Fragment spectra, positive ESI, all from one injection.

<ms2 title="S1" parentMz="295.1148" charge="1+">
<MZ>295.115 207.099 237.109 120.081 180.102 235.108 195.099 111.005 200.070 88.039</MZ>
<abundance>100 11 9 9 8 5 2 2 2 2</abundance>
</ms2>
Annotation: Fragments with one fitting formula: 120.081 C8H10N+, 88.039 C3H6NO2+. Retention 2.5 min.

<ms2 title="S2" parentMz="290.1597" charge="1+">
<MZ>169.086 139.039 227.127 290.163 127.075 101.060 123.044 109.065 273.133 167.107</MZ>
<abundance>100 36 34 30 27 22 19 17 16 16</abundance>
<annotation>"C9H13O3+" "C7H7O3+" "C12H19O4+" "" "C7H11O2+" "C5H9O2+" "C7H7O2+" "C7H9O+" "C13H21O6+" "C10H15O2+"</annotation>
</ms2>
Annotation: C13H24NO6+; most likely C13H20O6 as [M+NH4]+. No structure assigned. Estimated probability 0.89. Retention 2.5 min.
Ranked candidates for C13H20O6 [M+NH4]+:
  6,8-dioxotridecanedioic acid, O=C(O)CCCCC(=O)CC(=O)CCCCC(=O)O 5%
  CCC1CC(=O)OC(C)CC(=O)OC(C)CC(=O)O1 3%
  CC(C)(CC(=O)CC(=O)CC(C)(C)C(=O)O)C(=O)O (in silico) 3%
  something else 89%

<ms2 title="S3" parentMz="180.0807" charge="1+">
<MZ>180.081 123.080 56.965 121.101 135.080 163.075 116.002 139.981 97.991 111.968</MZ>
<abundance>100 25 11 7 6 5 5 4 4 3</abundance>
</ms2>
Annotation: Unassigned. Retention 2.5 min.

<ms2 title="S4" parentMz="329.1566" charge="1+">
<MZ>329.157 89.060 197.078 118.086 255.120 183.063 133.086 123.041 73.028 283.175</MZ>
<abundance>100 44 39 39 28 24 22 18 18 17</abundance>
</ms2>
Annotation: Fragments with one fitting formula: 133.086 C6H13O3+, 118.086 C5H12NO2+, 89.060 C4H9O2+, 73.028 C3H5O2+. Retention 2.5 min.

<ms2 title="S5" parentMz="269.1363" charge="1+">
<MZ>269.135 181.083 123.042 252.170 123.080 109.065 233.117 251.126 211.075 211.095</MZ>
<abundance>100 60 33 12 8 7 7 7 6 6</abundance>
<annotation>"C12H22NaO5+ (precursor)" "C8H14NaO3+" "C5H8NaO2+" "" "C8H11O+" "C7H9O+" "" "" "" ""</annotation>
</ms2>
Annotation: Ion formula probably C12H22NaO5+. Another ion of the same compound would help confirm this. Estimated probability 0.73. Retention 2.6 min.

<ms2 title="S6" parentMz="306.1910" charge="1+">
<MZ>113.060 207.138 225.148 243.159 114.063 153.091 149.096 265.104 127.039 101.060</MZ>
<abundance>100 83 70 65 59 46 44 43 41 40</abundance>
<annotation>"C6H9O2+" "C13H19O2+" "C13H21O3+" "C13H23O4+" "" "C9H13O2+" "C10H13O+" "" "C6H7O3+" "C5H9O2+"</annotation>
</ms2>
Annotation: Ion formula probably C14H28NO6+. Estimated probability 0.59. Retention 2.7 min.

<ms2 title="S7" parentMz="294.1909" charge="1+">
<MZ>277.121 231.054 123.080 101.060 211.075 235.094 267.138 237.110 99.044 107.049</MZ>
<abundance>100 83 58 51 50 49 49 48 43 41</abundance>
<annotation>"" "" "C8H11O+" "C5H9O2+" "" "" "" "" "C5H7O2+" "C7H7O+"</annotation>
</ms2>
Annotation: Ion formula probably C13H28NO6+. Another ion of the same compound would help confirm this. Estimated probability 0.75. Retention 2.9 min.

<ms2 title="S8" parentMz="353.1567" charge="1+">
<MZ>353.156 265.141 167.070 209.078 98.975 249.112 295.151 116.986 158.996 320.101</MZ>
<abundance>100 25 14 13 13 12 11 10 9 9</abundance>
<annotation>"C16H26NaO7+ (precursor)" "C13H22NaO4+" "C9H11O3+" "C9H14NaO4+" "" "C14H17O4+" "C14H24NaO5+" "" "" ""</annotation>
</ms2>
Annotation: Ion formula probably C16H26NaO7+. Estimated probability 0.60. Retention 2.9 min.

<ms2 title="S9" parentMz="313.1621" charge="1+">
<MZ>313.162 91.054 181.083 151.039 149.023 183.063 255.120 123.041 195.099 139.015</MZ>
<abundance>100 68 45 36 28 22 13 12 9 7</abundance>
<annotation>"C14H26NaO6+ (precursor)" "C7H7+" "C8H14NaO3+" "C8H7O3+" "" "C7H12NaO4+" "C11H20NaO5+" "C5H8NaO2+" "C9H16NaO3+" ""</annotation>
</ms2>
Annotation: Ion formula probably C14H26NaO6+. Another ion of the same compound would help confirm this. Estimated probability 0.51. Retention 3.1 min.

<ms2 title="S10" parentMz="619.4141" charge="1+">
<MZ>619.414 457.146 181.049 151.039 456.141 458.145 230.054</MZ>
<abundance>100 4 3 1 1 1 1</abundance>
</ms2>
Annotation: Composition C30H56N6NaO6+; not identified further. Another ion of the same compound would help confirm this. Retention 3.2 min.

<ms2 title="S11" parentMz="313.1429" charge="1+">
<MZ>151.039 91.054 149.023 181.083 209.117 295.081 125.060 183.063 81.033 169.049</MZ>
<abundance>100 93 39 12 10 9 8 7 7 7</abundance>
<annotation>"C8H7O3+" "C7H7+" "C8H5O3+" "" "C12H17O3+" "" "C7H9O2+" "" "C5H5O+" "C8H9O4+"</annotation>
</ms2>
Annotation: [M+H]+ of C19H20O4; a weak lead is Benzyl butyl phthalate, CCCCOC(=O)c1ccccc1C(=O)OCc1ccccc1 or something close to it. Class: Benzene and substituted derivatives. Estimated probability 0.62. Retention 3.3 min.
Ranked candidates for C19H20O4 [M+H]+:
  Benzyl butyl phthalate, CCCCOC(=O)c1ccccc1C(=O)OCc1ccccc1 62%
  something else 38%

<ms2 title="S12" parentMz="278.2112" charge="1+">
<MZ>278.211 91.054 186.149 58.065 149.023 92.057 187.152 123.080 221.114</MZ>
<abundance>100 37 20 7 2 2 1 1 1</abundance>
<annotation>"C17H28NO2+ (precursor)" "C7H7+" "C10H20NO2+" "C3H8N+" "" "" "" "" ""</annotation>
</ms2>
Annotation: C17H28NO2+; most likely C17H28NO2 as [M]+. No structure assigned. Class: Benzene and substituted derivatives. Estimated probability 0.90. Retention 3.3 min.
Ranked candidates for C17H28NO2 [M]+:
  C[N+](C)(CCCCCCCC(=O)O)Cc1ccccc1 (in silico) 24%
  something else 76%

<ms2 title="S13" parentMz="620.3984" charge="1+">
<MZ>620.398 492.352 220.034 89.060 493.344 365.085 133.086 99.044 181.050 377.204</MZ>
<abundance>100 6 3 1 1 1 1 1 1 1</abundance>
<annotation>"C30H55N5NaO7+ (precursor)" "C24H47N5NaO4+" "C9H9NaO5+•" "" "" "" "" "C5H7O2+" "C9H9O4+" ""</annotation>
</ms2>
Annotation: C30H55N5NaO7+; most likely C30H55N5O7 as [M+Na]+. No structure assigned. Another ion of the same compound would help confirm this. Estimated probability 0.82. Retention 3.4 min.

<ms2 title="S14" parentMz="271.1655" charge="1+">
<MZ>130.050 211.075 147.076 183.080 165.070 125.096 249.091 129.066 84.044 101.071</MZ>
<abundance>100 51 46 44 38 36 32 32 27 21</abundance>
<annotation>"C5H8NO3+" "" "C5H11N2O3+" "" "" "C8H13O+" "" "C5H9N2O2+" "C4H6NO+" "C4H9N2O+"</annotation>
</ms2>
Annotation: C13H23N2O4+; most likely C13H22N2O4 as [M+H]+. No structure assigned. Estimated probability 0.74. Retention 3.4 min.

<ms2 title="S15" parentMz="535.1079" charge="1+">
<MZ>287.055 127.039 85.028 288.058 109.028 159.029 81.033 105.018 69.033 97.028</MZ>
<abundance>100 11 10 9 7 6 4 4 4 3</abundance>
<annotation>"C15H11O6+" "C6H7O3+" "C4H5O2+" "" "C6H5O2+" "C6H7O5+" "" "" "" ""</annotation>
</ms2>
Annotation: [M+H]+ of C24H22O14; probably UNII-Y21Y84KXUM, O=C(O)CC(=O)OCC1OC(Oc2c(-c3ccc(O)cc3)oc3cc(O)cc(O)c3c2=O)C(O)C(O)C1O or a near isomer. Estimated probability 0.76. Retention 3.6 min.
Ranked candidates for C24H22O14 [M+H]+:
  UNII-Y21Y84KXUM, O=C(O)CC(=O)OCC1OC(Oc2c(-c3ccc(O)cc3)oc3cc(O)cc(O)c3c2=O)C(O)C(O)C1O 76%
  something else 24%

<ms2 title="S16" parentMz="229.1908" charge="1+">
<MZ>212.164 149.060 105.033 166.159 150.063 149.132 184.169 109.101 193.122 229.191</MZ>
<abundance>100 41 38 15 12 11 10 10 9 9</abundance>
<annotation>"C12H22NO2+" "" "C7H5O+" "C11H20N+" "" "C11H17+" "C11H22NO+" "C8H13+" "" "C12H25N2O2+ (precursor)"</annotation>
</ms2>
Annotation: Ion formula probably C12H25N2O2+. Estimated probability 0.80. Retention 3.6 min.

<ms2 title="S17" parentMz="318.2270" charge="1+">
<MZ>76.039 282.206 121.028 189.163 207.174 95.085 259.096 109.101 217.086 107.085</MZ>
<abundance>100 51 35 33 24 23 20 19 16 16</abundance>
<annotation>"C2H6NO2+" "C16H28NO3+" "C7H5O2+" "C14H21+" "C14H23O+" "C7H11+" "" "C8H13+" "" "C8H11+"</annotation>
</ms2>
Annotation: C16H32NO5+; most likely C16H31NO5 as [M+H]+. No structure assigned. Class: Carboxylic acids and derivatives. Estimated probability 0.84. Retention 3.7 min.

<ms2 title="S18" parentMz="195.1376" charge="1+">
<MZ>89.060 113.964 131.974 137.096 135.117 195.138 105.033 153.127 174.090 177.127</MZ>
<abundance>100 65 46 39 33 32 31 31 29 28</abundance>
<annotation>"" "" "" "C9H13O+" "C10H15+" "C12H19O2+ (precursor)" "C7H5O+" "C10H17O+" "" "C12H17O+"</annotation>
</ms2>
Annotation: C12H19O2+; most likely C12H18O2 as [M+H]+. No structure assigned. Estimated probability 0.89. Retention 3.7 min.

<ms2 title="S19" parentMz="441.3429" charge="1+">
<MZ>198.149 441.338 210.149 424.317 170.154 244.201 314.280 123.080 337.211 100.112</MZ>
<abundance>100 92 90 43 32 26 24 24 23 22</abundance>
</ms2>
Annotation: Neutral losses: NH3 to 424.317. Fragments with one fitting formula: 170.154 C10H20NO+, 123.080 C8H11O+, 100.112 C6H14N+. Retention 3.9 min.

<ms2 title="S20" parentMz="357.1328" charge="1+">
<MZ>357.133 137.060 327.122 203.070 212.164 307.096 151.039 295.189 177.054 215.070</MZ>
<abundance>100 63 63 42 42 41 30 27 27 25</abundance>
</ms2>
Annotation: Neutral losses: CH2O to 327.122. Fragments with one fitting formula: 137.060 C8H9O2+. Retention 4.2 min.

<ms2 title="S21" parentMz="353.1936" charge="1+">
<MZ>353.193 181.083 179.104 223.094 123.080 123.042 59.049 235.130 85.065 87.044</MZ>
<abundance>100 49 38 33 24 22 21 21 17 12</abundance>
<annotation>"C17H30NaO6+ (precursor)" "C8H14NaO3+" "C9H16NaO2+" "C10H16NaO4+" "C8H11O+" "C5H8NaO2+" "C3H7O+" "C12H20NaO3+" "C5H9O+" "C4H7O2+"</annotation>
</ms2>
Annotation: C17H30NaO6+; most likely C17H30O6 as [M+Na]+. No structure assigned. Estimated probability 0.82. Retention 4.3 min.

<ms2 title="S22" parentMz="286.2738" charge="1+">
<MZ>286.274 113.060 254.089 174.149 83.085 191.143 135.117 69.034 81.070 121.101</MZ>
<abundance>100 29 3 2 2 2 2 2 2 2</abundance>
<annotation>"C17H36NO2+ (precursor)" "C6H9O2+" "" "C9H20NO2+" "C6H11+" "" "C10H15+" "C4H5O+" "C6H9+" "C9H13+"</annotation>
</ms2>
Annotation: C17H36NO2+; most likely C17H36NO2 as [M]+. No structure assigned. Estimated probability 0.70. Retention 4.5 min.
Ranked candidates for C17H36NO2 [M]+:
  CCCCCCCC[N+](C)(C)CCCCCCC(=O)O (in silico) 14%
  something else 86%

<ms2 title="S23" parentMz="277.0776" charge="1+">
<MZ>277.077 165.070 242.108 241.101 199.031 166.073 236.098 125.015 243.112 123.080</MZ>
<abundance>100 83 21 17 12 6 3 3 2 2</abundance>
<annotation>"C19H14Cl+ (precursor)" "C13H9+" "C19H14+•" "C19H13+" "C13H8Cl+" "" "" "" "" ""</annotation>
</ms2>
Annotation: [M+H-H2O]+ of C19H15ClO; best candidate, uncertain: (2-Chlorophenyl)diphenylmethanol, OC(c1ccccc1)(c1ccccc1)c1ccccc1Cl. Estimated probability 0.68. Retention 4.8 min.
Ranked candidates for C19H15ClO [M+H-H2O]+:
  (2-Chlorophenyl)diphenylmethanol, OC(c1ccccc1)(c1ccccc1)c1ccccc1Cl 68%
  (4-chlorophenyl)-diphenylmethanol, OC(c1ccccc1)(c1ccccc1)c1ccc(Cl)cc1 3%
  something else 29%

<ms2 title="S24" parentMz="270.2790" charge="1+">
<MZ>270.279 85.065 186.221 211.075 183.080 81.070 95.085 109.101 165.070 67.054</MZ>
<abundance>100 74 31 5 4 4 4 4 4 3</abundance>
<annotation>"C17H36NO+ (precursor)" "C5H9O+" "C12H28N+" "" "" "C6H9+" "C7H11+" "C8H13+" "" "C5H7+"</annotation>
</ms2>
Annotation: Ion formula probably C17H36NO+. May be an in-source fragment. Estimated probability 0.82. Retention 5.0 min.

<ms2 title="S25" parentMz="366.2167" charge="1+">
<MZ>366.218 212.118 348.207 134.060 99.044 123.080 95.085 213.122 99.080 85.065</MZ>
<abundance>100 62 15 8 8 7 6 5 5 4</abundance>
<annotation>"C22H28N3O2+ (precursor)" "C13H14N3+" "C22H26N3O+" "C8H8NO+" "C5H7O2+" "C8H11O+" "C7H11+" "" "C6H11O+" "C5H9O+"</annotation>
</ms2>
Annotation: C22H28N3O2+; most likely C22H27N3O2 as [M+H]+. No structure assigned. Estimated probability 0.83. Retention 5.0 min.

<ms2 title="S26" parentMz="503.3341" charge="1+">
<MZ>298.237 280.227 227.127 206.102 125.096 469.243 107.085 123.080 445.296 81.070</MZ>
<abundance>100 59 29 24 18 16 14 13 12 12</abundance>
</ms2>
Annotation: Fragments with one fitting formula: 125.096 C8H13O+, 123.080 C8H11O+, 107.085 C8H11+, 81.070 C6H9+. Retention 5.0 min.

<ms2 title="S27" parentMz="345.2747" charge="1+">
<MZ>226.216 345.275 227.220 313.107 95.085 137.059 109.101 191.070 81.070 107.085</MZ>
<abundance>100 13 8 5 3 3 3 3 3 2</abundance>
<annotation>"C14H28NO+" "C18H37N2O4+ (precursor)" "" "" "" "" "" "" "" ""</annotation>
</ms2>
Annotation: [M+H]+ of C18H36N2O4; a weak lead is CCCCCCCCCCCC(=O)NCCN(CCO)CC(=O)O or something close to it. Class: Carboxylic acids and derivatives. Estimated probability 0.62. Retention 5.0 min.
Ranked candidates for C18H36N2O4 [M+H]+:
  CCCCCCCCCCCC(=O)NCCN(CCO)CC(=O)O 62%
  something else 38%

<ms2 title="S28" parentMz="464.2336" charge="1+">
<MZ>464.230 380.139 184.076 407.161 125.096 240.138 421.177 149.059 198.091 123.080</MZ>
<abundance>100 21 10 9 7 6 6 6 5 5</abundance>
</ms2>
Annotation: Fragments with one fitting formula: 125.096 C8H13O+, 123.080 C8H11O+. Retention 5.1 min.

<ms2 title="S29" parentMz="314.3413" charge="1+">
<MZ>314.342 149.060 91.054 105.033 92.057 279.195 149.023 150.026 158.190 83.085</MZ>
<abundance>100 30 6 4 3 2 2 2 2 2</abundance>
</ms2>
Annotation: Composition C20H44NO+; not identified further. This scan alone may not settle the call. Retention 5.2 min.

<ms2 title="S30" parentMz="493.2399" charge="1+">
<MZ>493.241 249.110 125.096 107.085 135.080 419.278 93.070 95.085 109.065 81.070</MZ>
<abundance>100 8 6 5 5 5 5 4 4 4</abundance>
<annotation>"C24H38NaO9+ (precursor)" "C12H18NaO4+" "C8H13O+" "C8H11+" "C9H11O+" "" "C7H9+" "C7H11+" "C7H9O+" "C6H9+"</annotation>
</ms2>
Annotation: C24H38NaO9+; most likely C24H38O9 as [M+Na]+. No structure assigned. Estimated probability 0.78. Retention 5.3 min.

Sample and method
Source given for the study: built environment
MS platform: Q Exactive
Run details: surface location: floor_by_exit; material: cloth surface swab; method: C18 positive ESI Q Exactive Plus; setting: research building; extract: 50% ethanol
Title: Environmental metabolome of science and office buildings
